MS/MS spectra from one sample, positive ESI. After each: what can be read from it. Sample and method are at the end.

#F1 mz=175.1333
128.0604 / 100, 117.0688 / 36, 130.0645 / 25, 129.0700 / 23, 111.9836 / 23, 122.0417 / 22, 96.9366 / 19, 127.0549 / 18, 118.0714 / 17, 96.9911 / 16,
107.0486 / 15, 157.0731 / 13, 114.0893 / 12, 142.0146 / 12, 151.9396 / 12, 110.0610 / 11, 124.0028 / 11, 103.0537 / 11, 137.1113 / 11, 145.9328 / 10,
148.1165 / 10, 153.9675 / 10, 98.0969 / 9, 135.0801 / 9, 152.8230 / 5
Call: Low-mass fragments fit 98.0969 C6H12N+. RT 11.3 min.

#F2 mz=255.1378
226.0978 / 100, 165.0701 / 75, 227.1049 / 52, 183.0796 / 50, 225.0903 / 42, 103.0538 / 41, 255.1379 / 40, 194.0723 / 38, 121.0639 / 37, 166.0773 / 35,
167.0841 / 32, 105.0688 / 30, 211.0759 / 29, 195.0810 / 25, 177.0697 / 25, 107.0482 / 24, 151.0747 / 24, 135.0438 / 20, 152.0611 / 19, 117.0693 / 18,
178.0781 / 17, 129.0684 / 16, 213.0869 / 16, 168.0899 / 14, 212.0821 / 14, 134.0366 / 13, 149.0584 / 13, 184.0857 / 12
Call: Likely calcium adduct ion: CaC16H23+. Confidence 0.56. RT 10.1 min.

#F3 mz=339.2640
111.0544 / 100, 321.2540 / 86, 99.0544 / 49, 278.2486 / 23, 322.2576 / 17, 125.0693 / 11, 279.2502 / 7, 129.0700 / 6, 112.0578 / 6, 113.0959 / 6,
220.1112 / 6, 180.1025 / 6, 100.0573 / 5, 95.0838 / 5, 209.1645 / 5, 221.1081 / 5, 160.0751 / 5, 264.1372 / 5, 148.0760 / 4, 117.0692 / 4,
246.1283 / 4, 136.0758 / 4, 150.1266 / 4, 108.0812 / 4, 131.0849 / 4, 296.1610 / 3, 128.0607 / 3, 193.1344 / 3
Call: Best ion formula, uncertain: C19H35N2O3+. Confidence 0.57. RT 9.0 min.
Assigned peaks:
- 95.0838 C7H11+
- 99.0544 C4H7N2O+
- 111.0544 C5H7N2O+
- 113.0959 C7H13O+
- 117.0692 C9H9+
- 125.0693 C6H9N2O+
- 129.0700 C10H9+
- 148.0760 C9H10NO+
- 160.0751 C10H10NO+
- 180.1025 C10H14NO2+
- 209.1645 C12H21N2O+
- 278.2486 C18H32NO+
- 321.2540 C19H33N2O2+

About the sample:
Organism or sample type: Photorhabdus or Xenorhabdus
Mass spectrometer: impact
Study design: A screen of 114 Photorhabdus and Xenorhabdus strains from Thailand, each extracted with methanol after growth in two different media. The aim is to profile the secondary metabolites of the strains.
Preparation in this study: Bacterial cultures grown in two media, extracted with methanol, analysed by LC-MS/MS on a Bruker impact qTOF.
Run details: method: Bruker impact qTOF LC-MS/MS; material: bacterial culture extract; extract: methanol
Project: PhotoXeno Thai screen
Keywords: Thailand, Bacteria, Xenorhabdus, Photorhabdus
